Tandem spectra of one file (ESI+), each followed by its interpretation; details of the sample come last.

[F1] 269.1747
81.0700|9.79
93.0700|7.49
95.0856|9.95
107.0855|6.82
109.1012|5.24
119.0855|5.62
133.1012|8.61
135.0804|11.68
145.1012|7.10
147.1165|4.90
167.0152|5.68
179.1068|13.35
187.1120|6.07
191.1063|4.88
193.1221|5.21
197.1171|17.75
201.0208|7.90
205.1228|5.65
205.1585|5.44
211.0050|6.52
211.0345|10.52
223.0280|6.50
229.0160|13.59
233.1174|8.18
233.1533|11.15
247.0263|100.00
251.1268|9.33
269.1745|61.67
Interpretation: Neutral losses: 2 H2O to 233.1533. Ion C15H25O4+, likely [M+H]+ of C15H24O4; structure open. Observed at 2.3 min.

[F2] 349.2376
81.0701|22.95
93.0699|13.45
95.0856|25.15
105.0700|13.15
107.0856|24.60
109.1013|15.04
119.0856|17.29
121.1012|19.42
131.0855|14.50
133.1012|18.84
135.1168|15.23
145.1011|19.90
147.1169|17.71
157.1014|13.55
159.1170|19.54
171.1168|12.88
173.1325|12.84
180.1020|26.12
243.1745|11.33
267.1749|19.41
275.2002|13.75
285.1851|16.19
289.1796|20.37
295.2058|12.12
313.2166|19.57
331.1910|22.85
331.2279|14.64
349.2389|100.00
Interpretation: Neutral losses: H2O to 331.2279, 2 H2O to 313.2166, 3 H2O to 295.2058. Ion C21H33O4+, likely [M+H]+ of C21H32O4; structure open. Estimated probability 0.74. Observed at 2.7 min.
Structure candidates for C21H32O4 [M+H]+, most likely first: Alfadolone, CC12CC(=O)C3C(CCC4CC(O)CCC43C)C1CCC2C(=O)CO: 0.26; COC(=O)C1CCC2C3CCC4CC(O)CCC4(C)C3C(=O)CC12C: 0.14; CC(=O)C1(O)CCC2C3CCC4CC(O)CCC4(C)C3C(=O)CC21C: 0.12; CC(=O)C1CCC2C3CCC4CC(O)C(O)CC4(C)C3C(=O)CC12C: 0.05; other: 0.43

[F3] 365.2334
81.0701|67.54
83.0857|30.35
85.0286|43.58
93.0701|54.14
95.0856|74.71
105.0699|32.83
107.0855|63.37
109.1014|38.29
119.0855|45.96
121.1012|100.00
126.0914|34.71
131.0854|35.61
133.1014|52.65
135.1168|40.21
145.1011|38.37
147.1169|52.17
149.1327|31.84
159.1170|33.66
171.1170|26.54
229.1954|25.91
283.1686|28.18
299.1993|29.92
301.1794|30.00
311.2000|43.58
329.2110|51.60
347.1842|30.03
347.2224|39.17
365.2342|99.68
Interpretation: Neutral losses: H2O to 347.2224, 2 H2O to 329.2110. Ion C21H33O5+, likely [M+H]+ of C21H32O5; structure open. Estimated probability 0.71. Observed at 2.8 min.
Structure candidates for C21H32O5 [M+H]+, most likely first: Tetrahydrocortisone, CC12CCC(O)CC1CCC1C2C(=O)CC2(C)C1CCC2(O)C(=O)CO: 0.35; Tetrahydroaldosterone, CC12CCC(O)CC1CCC1C2C2CC3(C(O)O2)C(C(=O)CO)CCC13: 0.06; other: 0.59

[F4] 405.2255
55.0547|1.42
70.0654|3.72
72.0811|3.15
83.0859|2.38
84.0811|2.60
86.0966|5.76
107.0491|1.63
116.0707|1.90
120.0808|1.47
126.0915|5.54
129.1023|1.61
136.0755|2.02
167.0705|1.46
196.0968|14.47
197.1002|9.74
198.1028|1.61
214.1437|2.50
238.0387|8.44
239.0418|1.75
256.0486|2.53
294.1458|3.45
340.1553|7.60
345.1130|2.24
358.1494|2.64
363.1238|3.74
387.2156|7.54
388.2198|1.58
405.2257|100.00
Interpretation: Neutral losses: H2O to 387.2156. Small ions: 86.0966 C5H12N+, 72.0811 C4H10N+, 70.0654 C4H8N+. Commonly read as 86.0966 (leucine or isoleucine immonium), 70.0654 (proline immonium), though other structures fit. No formula scored well. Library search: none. Observed at 2.3 min.

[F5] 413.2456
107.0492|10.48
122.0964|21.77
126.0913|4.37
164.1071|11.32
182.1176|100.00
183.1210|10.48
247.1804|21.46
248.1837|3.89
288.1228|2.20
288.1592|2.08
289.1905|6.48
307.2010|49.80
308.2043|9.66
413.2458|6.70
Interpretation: Best ion formula, uncertain: C24H33N2O4+. Estimated probability 0.79. Observed at 2.8 min.

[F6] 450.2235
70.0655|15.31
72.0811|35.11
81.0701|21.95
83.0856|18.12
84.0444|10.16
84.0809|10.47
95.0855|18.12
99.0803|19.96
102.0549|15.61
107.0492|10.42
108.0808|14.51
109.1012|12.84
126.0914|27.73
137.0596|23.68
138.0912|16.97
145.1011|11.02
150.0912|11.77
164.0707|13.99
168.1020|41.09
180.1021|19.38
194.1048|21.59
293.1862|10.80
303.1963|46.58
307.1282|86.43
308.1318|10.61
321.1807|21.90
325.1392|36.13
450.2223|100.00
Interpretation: Neutral losses: C5H7NO3 to 321.1807. Best ion formula, uncertain: C22H32N3O7+. This scan alone may not settle the call. Estimated probability 0.65. Observed at 2.6 min.

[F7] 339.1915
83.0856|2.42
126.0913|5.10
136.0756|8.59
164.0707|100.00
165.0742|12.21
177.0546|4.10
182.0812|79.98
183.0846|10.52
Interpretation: Best ion formula, uncertain: C20H28NaO3+. This ion alone may not settle the call. Much of the strong signal is not assigned to this ion. Observed at 2.8 min.

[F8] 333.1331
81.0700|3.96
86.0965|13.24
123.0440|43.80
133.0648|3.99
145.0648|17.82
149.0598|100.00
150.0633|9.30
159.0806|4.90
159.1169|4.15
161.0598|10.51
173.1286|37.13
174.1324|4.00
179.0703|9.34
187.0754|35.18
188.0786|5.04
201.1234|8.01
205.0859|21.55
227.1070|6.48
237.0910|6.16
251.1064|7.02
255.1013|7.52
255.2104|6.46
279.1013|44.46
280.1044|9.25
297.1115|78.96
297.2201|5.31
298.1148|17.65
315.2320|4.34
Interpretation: Neutral losses: 2 H2O to 297.1115, 3 H2O to 279.1013, C6H10O4 to 187.0754. Small ions: 86.0965 C5H12N+. No formula scored well. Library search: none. Observed at 2.2 min.

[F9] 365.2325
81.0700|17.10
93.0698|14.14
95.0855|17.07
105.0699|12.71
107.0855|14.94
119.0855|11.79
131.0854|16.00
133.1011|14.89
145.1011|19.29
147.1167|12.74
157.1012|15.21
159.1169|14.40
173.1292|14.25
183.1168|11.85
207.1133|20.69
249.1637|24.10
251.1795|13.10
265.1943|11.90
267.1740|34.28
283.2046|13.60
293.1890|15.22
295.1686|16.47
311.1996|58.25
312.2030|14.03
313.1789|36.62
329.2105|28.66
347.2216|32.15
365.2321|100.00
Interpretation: Neutral losses: H2O to 347.2216, 2 H2O to 329.2105. Small ions: 145.1011 C11H13+, 95.0855 C7H11+, 81.0700 C6H9+. No formula scored well. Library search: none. Observed at 2.4 min.

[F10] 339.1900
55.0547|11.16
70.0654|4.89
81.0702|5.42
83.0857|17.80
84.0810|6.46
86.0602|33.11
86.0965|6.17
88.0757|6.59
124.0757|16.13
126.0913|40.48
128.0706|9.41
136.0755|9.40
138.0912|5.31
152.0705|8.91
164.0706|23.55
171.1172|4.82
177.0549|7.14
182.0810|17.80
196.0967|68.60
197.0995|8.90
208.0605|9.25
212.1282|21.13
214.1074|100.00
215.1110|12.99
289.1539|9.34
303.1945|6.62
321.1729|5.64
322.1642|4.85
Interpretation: Small ions: 86.0602 C4H8NO+, 83.0857 C6H11+, 55.0547 C4H7+. Ranked ion formulas (unconfirmed): C17H27N2O5+ (score 0.73, explains 89%). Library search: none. Observed at 2.5 min.

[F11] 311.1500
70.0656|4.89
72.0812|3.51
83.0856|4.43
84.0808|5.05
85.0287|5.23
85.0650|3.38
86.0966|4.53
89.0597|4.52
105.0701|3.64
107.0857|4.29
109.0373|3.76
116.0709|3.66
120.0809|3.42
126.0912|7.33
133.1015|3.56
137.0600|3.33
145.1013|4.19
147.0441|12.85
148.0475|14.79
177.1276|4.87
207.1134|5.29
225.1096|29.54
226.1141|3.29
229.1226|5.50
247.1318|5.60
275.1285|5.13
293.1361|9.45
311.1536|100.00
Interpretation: Neutral losses: 2 H2O to 275.1285. Small ions: 85.0287 C4H5O2+, 84.0808 C5H10N+, 70.0656 C4H8N+. Commonly read as 84.0808 (lysine or pipecolate immonium), 70.0656 (proline immonium), though other structures fit. No formula scored well. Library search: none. Observed at 2.3 min.

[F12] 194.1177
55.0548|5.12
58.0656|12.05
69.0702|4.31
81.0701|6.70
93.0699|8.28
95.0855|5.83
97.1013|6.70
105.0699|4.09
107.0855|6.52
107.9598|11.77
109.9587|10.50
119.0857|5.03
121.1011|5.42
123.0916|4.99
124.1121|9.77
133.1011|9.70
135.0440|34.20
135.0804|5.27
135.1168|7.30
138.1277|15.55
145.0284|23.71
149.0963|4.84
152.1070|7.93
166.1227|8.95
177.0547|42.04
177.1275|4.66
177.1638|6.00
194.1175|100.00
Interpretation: Neutral losses: CO to 166.1227, C2H2O to 152.1070, C3H9N to 135.0440, C2H5NO2 to 119.0857. Composition C11H16NO2+; not identified further. This scan alone may not settle the call. Estimated probability 0.93. Observed at 2.4 min.

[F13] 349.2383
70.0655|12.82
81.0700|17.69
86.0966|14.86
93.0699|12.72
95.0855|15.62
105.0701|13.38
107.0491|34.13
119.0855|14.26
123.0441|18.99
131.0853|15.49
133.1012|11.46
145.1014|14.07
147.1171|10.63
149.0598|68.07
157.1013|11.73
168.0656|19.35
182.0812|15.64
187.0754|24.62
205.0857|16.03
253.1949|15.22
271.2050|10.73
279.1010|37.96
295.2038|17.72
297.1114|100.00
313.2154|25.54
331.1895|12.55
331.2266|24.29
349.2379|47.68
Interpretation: Neutral losses: H2O to 331.2266. Small ions: 131.0853 C10H11+, 95.0855 C7H11+, 81.0700 C6H9+. No formula scored well. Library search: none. Observed at 2.2 min.

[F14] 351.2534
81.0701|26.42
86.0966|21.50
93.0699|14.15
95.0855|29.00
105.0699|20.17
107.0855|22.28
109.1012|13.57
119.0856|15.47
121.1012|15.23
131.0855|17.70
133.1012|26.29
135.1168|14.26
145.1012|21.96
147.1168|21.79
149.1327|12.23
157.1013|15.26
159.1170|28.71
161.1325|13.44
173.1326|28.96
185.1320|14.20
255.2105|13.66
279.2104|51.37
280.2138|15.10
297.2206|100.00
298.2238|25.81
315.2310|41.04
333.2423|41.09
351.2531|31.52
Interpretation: Neutral losses: H2O to 333.2423, 3 H2O to 297.2206. Small ions: 173.1326 C13H17+, 159.1170 C12H15+, 95.0855 C7H11+. No formula scored well. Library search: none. Observed at 2.4 min.

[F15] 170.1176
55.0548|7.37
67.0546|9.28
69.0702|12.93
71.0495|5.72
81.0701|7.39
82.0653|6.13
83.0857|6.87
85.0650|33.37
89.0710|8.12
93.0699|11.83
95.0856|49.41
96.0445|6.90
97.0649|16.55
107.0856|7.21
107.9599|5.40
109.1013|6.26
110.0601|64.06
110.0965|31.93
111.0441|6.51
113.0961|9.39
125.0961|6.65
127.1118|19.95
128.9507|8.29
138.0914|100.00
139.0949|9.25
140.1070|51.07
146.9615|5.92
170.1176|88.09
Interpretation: Neutral losses: CH2O to 140.1070, CH4O to 138.0914, C2H4O2 to 110.0965, C2H5NO2 to 95.0856. Ion C9H16NO2+, likely [M+H]+ of C9H15NO2; structure open. Estimated probability 0.84. Observed at 2.2 min.

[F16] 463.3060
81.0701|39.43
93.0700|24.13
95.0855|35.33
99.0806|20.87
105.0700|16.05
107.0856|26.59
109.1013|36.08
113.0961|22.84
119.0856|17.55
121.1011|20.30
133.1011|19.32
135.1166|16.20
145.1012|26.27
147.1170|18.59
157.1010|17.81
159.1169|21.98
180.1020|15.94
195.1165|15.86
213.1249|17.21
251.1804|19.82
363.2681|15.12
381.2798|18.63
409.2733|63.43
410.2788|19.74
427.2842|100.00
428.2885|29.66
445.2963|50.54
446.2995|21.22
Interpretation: Neutral losses: H2O to 445.2963, 2 H2O to 427.2842, 3 H2O to 409.2733. Small ions: 109.1013 C8H13+, 95.0855 C7H11+, 81.0701 C6H9+. Ranked ion formulas (unconfirmed): C28H39N4O2+ (score 0.21, explains 91%). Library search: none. Observed at 2.9 min.

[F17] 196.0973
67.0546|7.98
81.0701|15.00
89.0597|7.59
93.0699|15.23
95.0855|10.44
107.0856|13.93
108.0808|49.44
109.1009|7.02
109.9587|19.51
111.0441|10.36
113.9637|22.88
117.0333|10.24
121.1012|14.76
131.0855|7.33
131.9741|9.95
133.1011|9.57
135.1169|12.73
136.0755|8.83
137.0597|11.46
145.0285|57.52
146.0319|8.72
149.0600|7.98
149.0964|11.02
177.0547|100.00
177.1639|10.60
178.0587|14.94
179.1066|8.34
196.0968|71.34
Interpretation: Composition C10H14NO3+; not identified further. This scan alone may not settle the call. Observed at 2.4 min.

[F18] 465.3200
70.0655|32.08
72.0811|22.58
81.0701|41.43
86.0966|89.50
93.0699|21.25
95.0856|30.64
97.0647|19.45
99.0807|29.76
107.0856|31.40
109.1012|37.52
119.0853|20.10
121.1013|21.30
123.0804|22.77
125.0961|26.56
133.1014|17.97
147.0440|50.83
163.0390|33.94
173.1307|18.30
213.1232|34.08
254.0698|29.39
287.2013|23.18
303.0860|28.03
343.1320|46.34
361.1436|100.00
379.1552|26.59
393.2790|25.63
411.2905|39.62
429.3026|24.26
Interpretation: Neutral losses: 3 H2O to 411.2905. Small ions: 109.1012 C8H13+, 86.0966 C5H12N+, 81.0701 C6H9+. Commonly read as 86.0966 (leucine or isoleucine immonium), though other structures fit. No formula scored well. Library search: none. Observed at 2.8 min.

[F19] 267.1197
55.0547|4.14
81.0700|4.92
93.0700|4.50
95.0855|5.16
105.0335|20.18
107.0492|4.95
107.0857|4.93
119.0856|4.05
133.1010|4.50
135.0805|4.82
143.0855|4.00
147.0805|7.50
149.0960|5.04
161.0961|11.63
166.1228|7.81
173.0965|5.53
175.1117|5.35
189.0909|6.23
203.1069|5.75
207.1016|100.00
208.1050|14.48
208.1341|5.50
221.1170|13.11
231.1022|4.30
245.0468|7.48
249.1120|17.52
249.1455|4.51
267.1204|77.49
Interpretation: Best ion formula, uncertain: C12H20NaO5+. This scan alone may not settle the call. Estimated probability 0.79. Observed at 2.7 min.

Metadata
Source: Rattus norvegicus
Mass spectrometer: Q Exactive
Material: feces
Project: ONR RatStudy
